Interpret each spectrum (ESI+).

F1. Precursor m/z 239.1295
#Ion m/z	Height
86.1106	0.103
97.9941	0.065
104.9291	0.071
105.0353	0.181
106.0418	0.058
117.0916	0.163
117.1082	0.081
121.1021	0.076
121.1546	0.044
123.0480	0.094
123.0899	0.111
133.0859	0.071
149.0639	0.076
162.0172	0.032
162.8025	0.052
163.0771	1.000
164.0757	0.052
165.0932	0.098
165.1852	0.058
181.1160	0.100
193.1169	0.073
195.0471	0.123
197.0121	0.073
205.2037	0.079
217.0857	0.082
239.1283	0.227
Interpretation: Tentative composition C13H19O4+. This scan alone may not settle the call. Some main peaks are unassigned, so the spectrum may be mixed. tR 3.1 min.

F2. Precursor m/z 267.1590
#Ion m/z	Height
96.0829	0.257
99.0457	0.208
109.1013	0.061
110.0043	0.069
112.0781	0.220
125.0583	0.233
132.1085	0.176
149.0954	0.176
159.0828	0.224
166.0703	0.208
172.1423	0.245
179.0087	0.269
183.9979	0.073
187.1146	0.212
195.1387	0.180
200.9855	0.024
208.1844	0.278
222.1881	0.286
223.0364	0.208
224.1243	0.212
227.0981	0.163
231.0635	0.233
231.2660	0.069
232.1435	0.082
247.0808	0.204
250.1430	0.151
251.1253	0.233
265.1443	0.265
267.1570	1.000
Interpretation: Tentative composition C15H23O4+. This scan alone may not settle the call. Some main peaks are unassigned, so the spectrum may be mixed. tR 3.1 min.

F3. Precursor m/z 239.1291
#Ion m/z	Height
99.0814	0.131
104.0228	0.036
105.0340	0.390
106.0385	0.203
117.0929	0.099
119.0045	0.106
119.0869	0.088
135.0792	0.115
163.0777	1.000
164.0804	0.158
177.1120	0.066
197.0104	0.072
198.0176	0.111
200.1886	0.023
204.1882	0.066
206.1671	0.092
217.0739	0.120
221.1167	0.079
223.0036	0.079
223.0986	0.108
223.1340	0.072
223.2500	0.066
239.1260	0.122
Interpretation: Tentative composition C13H19O4+. This scan alone may not settle the call. Some main peaks are unassigned, so the spectrum may be mixed. tR 3.2 min.

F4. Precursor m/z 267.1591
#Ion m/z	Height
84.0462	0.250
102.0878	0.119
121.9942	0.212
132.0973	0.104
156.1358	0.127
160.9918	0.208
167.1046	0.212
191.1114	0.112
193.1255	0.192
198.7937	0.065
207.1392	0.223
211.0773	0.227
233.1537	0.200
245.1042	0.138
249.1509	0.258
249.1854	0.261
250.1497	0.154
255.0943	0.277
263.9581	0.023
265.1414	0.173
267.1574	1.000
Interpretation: Tentative composition C15H23O4+. tR 3.2 min.

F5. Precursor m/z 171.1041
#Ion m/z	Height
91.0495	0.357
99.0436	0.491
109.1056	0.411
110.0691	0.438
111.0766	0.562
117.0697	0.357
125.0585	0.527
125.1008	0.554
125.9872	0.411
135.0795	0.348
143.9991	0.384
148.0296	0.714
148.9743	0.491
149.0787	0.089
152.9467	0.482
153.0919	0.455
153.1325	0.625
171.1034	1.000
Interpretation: Mass differences fit H2O to 153.0919. Low-mass fragments fit 117.0697 C9H9+. No confident formula. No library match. tR 3.3 min.

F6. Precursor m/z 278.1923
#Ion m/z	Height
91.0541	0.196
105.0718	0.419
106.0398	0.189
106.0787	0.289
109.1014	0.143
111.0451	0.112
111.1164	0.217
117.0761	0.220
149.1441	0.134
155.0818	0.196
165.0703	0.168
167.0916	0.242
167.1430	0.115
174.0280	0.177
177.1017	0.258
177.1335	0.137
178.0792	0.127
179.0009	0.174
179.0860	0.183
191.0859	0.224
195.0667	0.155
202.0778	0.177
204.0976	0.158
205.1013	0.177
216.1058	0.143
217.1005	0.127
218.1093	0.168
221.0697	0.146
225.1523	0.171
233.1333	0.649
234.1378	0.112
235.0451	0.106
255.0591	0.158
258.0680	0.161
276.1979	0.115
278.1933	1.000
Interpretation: Mass differences fit C2H7N to 233.1333. Low-mass fragments fit 111.1164 C8H15+, 109.1014 C8H13+, 91.0541 C7H7+. Commonly read as 91.0541 (benzyl or tropylium), though other structures fit. No confident formula. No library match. tR 3.3 min.

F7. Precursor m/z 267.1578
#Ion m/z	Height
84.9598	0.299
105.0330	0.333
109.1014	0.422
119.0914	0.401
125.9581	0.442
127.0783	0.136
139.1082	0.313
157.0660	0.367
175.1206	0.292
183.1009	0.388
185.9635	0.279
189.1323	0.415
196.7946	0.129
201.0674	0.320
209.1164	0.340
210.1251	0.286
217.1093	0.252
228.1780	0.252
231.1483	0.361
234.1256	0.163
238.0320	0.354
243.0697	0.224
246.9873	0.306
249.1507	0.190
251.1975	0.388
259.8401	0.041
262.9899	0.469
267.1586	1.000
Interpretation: Tentative composition C15H23O4+. This scan alone may not settle the call. Some main peaks are unassigned, so the spectrum may be mixed. tR 3.3 min.

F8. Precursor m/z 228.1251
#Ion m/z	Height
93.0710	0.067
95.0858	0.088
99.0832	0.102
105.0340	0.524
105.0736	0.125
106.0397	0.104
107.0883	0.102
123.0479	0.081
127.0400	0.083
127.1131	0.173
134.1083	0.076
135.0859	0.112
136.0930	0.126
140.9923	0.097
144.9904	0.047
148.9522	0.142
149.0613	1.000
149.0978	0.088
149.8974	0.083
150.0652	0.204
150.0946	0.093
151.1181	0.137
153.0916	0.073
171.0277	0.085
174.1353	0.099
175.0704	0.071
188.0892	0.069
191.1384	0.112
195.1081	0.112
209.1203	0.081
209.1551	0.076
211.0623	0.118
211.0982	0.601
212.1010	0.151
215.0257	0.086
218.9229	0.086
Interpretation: Mass differences fit NH3 to 211.0982. Low-mass fragments fit 95.0858 C7H11+. No confident formula. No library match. tR 3.4 min.

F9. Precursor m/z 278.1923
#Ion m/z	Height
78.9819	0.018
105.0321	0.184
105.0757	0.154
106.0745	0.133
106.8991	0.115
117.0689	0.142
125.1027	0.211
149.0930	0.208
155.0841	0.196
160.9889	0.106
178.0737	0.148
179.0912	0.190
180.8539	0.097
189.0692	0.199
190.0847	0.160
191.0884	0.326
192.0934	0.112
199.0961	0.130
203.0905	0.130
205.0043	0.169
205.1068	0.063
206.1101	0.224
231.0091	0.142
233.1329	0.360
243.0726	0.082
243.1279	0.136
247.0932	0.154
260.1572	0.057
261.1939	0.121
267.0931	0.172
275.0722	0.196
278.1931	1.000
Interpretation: Mass differences fit C2H7N to 233.1329. Low-mass fragments fit 117.0689 C9H9+. No confident formula. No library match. tR 3.4 min.

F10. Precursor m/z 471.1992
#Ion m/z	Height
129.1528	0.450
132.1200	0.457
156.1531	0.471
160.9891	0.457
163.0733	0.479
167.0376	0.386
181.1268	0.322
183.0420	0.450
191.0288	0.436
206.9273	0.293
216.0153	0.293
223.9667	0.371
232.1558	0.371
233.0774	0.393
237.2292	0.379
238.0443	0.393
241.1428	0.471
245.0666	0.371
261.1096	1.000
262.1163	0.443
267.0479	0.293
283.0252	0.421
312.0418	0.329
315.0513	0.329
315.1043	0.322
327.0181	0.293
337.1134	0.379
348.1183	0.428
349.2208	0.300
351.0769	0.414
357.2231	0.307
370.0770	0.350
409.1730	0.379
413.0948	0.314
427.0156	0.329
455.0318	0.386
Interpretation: Tentative composition C24H32NaO8+. This scan alone may not settle the call. Some main peaks are unassigned, so the spectrum may be mixed. tR 3.4 min.

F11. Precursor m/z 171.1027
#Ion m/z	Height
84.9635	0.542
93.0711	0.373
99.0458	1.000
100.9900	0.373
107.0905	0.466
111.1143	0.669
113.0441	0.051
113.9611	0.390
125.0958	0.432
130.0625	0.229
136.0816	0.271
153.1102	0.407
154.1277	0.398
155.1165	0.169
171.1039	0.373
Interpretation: Tentative composition C9H15O3+. Possibly formed in the source. Some main peaks are unassigned, so the spectrum may be mixed. tR 3.4 min.

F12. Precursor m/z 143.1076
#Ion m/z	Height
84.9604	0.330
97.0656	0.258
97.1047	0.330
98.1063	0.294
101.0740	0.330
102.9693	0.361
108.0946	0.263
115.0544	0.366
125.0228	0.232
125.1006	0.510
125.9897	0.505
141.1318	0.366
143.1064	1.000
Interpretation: Tentative composition C8H15O2+. This scan alone may not settle the call. tR 3.5 min.

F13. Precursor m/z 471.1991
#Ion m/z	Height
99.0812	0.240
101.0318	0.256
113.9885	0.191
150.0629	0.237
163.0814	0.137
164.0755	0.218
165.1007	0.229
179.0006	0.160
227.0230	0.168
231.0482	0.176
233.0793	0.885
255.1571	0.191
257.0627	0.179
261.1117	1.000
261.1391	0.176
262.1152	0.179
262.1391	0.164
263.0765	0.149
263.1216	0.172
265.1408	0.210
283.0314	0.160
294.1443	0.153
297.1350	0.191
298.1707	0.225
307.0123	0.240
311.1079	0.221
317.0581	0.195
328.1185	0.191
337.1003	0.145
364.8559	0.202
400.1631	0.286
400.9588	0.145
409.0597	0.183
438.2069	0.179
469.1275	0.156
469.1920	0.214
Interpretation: Tentative composition C24H32NaO8+. tR 3.6 min.

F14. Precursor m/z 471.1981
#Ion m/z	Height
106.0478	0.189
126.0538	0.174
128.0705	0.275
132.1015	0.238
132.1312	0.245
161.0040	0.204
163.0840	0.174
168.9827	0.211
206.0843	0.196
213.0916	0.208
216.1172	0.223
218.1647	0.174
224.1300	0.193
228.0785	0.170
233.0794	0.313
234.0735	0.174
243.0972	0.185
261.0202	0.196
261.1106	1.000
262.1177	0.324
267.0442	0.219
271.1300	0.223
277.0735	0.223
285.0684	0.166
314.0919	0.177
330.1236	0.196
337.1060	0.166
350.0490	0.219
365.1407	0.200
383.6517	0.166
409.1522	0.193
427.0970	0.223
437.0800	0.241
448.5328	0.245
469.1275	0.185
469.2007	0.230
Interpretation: Tentative composition C24H32NaO8+. This scan alone may not settle the call. Some main peaks are unassigned, so the spectrum may be mixed. tR 3.6 min.

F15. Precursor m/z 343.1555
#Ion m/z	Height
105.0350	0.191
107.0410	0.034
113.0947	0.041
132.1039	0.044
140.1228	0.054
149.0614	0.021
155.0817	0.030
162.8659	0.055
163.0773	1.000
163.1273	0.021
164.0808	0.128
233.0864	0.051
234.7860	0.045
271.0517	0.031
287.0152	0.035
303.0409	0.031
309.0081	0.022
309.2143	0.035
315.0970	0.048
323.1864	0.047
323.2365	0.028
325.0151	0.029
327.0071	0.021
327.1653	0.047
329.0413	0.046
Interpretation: The ion is C20H23O5+. This scan alone may not settle the call. Some main peaks are unassigned, so the spectrum may be mixed. tR 3.7 min.

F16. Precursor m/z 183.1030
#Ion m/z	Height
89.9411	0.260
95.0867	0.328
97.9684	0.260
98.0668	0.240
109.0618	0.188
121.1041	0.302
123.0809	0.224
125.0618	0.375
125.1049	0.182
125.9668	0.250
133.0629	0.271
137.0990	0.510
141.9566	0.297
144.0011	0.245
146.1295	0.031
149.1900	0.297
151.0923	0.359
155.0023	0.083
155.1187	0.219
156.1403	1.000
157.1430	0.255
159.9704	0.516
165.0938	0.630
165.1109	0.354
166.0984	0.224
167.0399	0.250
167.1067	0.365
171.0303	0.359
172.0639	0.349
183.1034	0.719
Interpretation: Mass differences fit C2H4O2 to 123.0809. Low-mass fragments fit 167.1067 C10H15O2+, 123.0809 C8H11O+. No confident formula. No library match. tR 3.8 min.

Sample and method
Source: Homo sapiens
Acquired on: maXis
Preparation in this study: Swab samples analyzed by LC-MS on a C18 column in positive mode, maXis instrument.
Method: C18 column, positive mode, maXis
Material: surfboard swab
Data set: Surferbiome London
Tags: surferbiome, american gut
MassIVE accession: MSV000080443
